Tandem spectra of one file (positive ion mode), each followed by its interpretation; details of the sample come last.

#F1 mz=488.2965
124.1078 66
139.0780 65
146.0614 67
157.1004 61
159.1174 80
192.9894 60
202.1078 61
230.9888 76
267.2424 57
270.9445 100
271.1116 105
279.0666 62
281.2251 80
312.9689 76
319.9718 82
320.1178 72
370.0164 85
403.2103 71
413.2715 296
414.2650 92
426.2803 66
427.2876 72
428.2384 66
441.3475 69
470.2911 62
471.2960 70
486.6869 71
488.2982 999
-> Tentative composition C26H43NNaO6+. A better scan would help confirm this. Eluted at 4.7 min.

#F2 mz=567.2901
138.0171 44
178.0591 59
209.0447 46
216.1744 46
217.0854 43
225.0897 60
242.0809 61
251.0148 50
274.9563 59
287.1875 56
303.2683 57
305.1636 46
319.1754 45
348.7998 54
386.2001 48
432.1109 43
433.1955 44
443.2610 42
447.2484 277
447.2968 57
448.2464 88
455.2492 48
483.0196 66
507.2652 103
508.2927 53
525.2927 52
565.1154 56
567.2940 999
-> Tentative composition C31H44NaO8+. A better scan would help confirm this. Estimated probability 0.58. Eluted at 5.8 min.
Assigned peaks: 209.0447 C10H9O5+; 287.1875 C15H27O5+; 433.1955 C25H30NaO5+ (C6H14O3 lost); 507.2652 C29H40NaO6+ (C2H4O2 lost); 567.2940 C31H44NaO8+ (precursor)

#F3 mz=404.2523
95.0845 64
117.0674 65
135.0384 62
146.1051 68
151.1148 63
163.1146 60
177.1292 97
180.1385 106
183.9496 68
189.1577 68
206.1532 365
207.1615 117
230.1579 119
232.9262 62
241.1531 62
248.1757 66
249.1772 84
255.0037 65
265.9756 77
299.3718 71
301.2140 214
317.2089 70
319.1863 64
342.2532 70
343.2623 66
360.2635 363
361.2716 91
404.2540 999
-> Tentative composition C22H34N3O4+. A better scan would help confirm this. Estimated probability 0.71. Eluted at 4.6 min.
Assigned peaks: 95.0845 C7H11+; 135.0384 C3H7N2O4+; 180.1385 C11H18NO+; 189.1577 C9H21N2O2+; 206.1532 C13H20NO+ (C9H14N2O3 lost); 241.1531 C12H21N2O3+ (C10H13NO lost); 248.1757 C14H22N3O+ (C8H12O3 lost); 249.1772 C11H25N2O4+ (C11H9N lost); 317.2089 C20H29O3+ (C2H5N3O lost); 319.1863 C19H27O4+ (C3H7N3 lost); 342.2532 C21H32N3O+ (CH2O3 lost); 360.2635 C21H34N3O2+ (CO2 lost); 404.2540 C22H34N3O4+ (precursor)
Ranked candidates for C22H33N3O4 [M+H]+: Crambescidin acid, CCC1C=CCCC2(CC3CCC4C(C(=O)O)C5(CCCC(C)O5)N=C(N2)N34)O1 0.22; not listed 0.78

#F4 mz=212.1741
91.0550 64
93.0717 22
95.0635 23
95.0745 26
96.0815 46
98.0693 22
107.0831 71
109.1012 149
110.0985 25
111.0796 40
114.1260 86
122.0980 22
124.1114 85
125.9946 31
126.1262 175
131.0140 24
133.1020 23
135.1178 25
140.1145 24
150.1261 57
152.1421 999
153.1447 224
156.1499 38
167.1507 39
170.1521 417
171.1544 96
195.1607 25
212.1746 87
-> Ion C11H22N3O+, likely [M+H]+ of C11H21N3O; structure open. Estimated probability 0.72. Eluted at 3.5 min.
Assigned peaks: 91.0550 C7H7+ (C4H15N3O lost); 96.0815 C6H10N+ (C5H12N2O lost); 109.1012 C8H13+ (C3H9N3O lost); 111.0796 C7H11O+ (C4H11N3 lost); 114.1260 C7H16N+ (C4H6N2O lost); 124.1114 C8H14N+ (C3H8N2O lost); 126.1262 C8H16N+ (C3H6N2O lost); 150.1261 C10H16N+ (CH6N2O lost); 152.1421 C10H18N+ (CH4N2O lost); 170.1521 C10H20NO+ (CH2N2 lost); 212.1746 C11H22N3O+ (precursor)
Ranked candidates for C11H21N3O [M+H]+: 6-epi-monanchorin, CCCCCC1OC2CCC1NC(=N)N2 0.41; 5-pentyl-9-oxa-2,4-diazabicyclo[4.2.1]non-2-en-3-amine, CCCCCC1N=C(N)NC2CCC1O2 0.13; not listed 0.46

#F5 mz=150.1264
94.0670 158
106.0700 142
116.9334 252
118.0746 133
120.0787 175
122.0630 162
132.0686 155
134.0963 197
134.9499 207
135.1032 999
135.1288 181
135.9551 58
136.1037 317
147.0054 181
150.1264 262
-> Tentative composition C10H16N+. A better scan would help confirm this. Eluted at 1.1 min.

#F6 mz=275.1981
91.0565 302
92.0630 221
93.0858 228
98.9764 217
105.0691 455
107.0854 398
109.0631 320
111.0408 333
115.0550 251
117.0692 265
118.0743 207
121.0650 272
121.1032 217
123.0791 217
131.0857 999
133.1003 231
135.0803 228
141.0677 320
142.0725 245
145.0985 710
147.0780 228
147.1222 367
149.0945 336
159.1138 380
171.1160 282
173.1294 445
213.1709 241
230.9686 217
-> Tentative composition C18H27O2+. Some main peaks are unassigned, so the spectrum may be mixed. Eluted at 6.3 min.

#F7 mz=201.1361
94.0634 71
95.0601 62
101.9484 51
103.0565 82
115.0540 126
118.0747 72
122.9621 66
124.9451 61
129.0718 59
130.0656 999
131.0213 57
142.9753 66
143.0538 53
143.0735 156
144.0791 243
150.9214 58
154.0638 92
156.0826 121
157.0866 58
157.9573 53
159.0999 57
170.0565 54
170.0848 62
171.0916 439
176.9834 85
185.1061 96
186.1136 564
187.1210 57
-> Tentative composition C13H17N2+. Estimated probability 0.58. Eluted at 2.9 min.
Assigned peaks: 94.0634 C6H8N+ (C7H9N lost); 95.0601 C5H7N2+ (C8H10 lost); 115.0540 C9H7+ (C4H10N2 lost); 130.0656 C9H8N+ (C4H9N lost); 144.0791 C10H10N+ (C3H7N lost); 171.0916 C11H11N2+ (C2H6 lost); 185.1061 C12H13N2+ (CH4 lost); 187.1210 C12H15N2+ (CH2 lost)

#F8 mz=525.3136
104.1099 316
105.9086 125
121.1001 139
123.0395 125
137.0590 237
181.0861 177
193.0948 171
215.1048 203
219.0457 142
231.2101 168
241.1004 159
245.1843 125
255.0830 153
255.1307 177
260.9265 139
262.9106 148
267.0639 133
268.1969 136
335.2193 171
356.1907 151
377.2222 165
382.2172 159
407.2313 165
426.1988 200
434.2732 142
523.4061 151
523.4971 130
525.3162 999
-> Tentative composition C30H46NaO6+. A better scan would help confirm this. Estimated probability 0.61. Eluted at 5.9 min.
Assigned peaks: 123.0395 C5H8NaO2+; 137.0590 C8H9O2+; 181.0861 C10H13O3+; 245.1843 C15H26NaO+; 525.3162 C30H46NaO6+ (precursor)

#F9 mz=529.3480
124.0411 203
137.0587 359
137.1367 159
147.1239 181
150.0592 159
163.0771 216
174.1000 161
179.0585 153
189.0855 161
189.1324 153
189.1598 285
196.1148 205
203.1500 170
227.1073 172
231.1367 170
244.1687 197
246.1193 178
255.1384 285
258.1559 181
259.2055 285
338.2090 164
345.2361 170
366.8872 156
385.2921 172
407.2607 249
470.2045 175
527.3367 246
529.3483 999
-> Tentative composition C28H51NO6P+. The selected precursor is its M+1 isotope peak. Estimated probability 0.57. Eluted at 6.1 min.

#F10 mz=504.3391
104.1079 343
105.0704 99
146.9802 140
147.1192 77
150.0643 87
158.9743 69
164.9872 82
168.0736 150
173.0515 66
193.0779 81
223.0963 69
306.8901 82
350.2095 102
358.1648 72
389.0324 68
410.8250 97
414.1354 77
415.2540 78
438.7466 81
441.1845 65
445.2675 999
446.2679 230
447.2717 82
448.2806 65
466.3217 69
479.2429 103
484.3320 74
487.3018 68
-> Tentatively the lipid LPC O-16:0 (C24H52NO6P, [M+Na]+). Estimated probability 0.58. Eluted at 6.4 min.
Assigned peaks: 104.1079 C5H14NO+; 105.0704 C8H9+; 146.9802 C2H5NaO4P+; 415.2540 C20H41NaO5P+ (C4H11NO lost); 445.2675 C21H43NaO6P+ (C3H9N lost); 448.2806 C20H44NNaO6P+ (C4H8 lost)

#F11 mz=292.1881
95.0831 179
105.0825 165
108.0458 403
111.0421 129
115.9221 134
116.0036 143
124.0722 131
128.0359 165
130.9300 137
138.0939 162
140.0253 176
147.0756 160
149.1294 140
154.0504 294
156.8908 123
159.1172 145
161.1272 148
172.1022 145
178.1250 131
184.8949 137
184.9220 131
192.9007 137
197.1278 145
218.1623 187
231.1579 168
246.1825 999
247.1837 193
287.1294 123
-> Tentative composition C17H26NO3+. A better scan would help confirm this. Some main peaks are unassigned, so the spectrum may be mixed. Eluted at 5.2 min.

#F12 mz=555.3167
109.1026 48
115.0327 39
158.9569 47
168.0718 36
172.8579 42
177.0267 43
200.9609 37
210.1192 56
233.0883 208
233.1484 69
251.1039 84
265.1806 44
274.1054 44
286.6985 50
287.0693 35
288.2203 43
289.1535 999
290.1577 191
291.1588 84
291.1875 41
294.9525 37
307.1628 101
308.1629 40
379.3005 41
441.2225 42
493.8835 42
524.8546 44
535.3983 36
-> The ion is C24H54NaO8P2+. A better scan would help confirm this. Estimated probability 0.91. Eluted at 6.2 min.
Assigned peaks: 109.1026 C8H13+; 177.0267 C4H11NaO4P+; 233.0883 C8H19NaO4P+

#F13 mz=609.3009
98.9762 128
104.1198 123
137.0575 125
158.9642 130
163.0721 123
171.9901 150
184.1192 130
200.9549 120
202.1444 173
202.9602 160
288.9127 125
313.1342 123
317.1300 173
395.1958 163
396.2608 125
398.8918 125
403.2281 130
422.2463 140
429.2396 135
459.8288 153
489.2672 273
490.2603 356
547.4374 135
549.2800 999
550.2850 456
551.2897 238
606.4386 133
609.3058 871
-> Tentative composition C33H46NaO9+. A better scan would help confirm this. Estimated probability 0.76. Eluted at 6.1 min.
Assigned peaks: 163.0721 C8H12NaO2+; 429.2396 C27H34NaO3+ (C6H12O6 lost); 489.2672 C31H37O5+ (C2H9NaO4 lost); 549.2800 C31H42NaO7+ (C2H4O2 lost); 609.3058 C33H46NaO9+ (precursor)

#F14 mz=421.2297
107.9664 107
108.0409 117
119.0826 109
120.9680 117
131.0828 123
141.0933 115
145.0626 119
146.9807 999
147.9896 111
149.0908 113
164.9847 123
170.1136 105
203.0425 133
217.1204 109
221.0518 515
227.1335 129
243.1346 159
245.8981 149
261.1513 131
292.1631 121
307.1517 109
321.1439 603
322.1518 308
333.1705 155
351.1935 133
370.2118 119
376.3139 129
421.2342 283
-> Tentatively Tri(butoxyethyl)phosphate, CCCCOCCOP(=O)(OCCOCCCC)OCCOCCCC (C18H39O7P, [M+Na]+). Class: Organic phosphoric acids and derivatives. Estimated probability 0.61. Eluted at 6.5 min.
Assigned peaks: 120.9680 C2H2O4P+; 146.9807 C2H5NaO4P+; 203.0425 C6H13NaO4P+; 243.1346 C9H24O5P+ (C9H15NaO2 lost); 321.1439 C12H27NaO6P+ (C6H12O lost); 421.2342 C18H39NaO7P+ (precursor)
Ranked candidates for C18H39O7P [M+Na]+: Tri(butoxyethyl)phosphate, CCCCOCCOP(=O)(OCCOCCCC)OCCOCCCC 0.65; not listed 0.35

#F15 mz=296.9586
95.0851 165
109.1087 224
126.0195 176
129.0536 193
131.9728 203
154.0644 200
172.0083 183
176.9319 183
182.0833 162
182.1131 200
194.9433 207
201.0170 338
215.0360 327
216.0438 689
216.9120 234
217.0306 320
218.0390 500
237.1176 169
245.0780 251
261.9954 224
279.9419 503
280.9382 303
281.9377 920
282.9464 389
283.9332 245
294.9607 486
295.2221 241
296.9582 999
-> Likely inorganic or metal-containing ion. A better scan would help confirm this. Estimated probability 0.68. Eluted at 4.0 min.

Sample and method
Organism listed for the study: Scleractinia
Acquired on: maXis
Preparation in this study: Scrapings from ARMS units extracted and analysed by LC-MS/MS on a Bruker maXis qTOF.
Material: ARMS unit scrapings
Setting: coral reef with pH gradient, Papua New Guinea
Method: maXis qTOF LC-MS
Dataset: Papua New Guinea pH gradient ARMS
Accession: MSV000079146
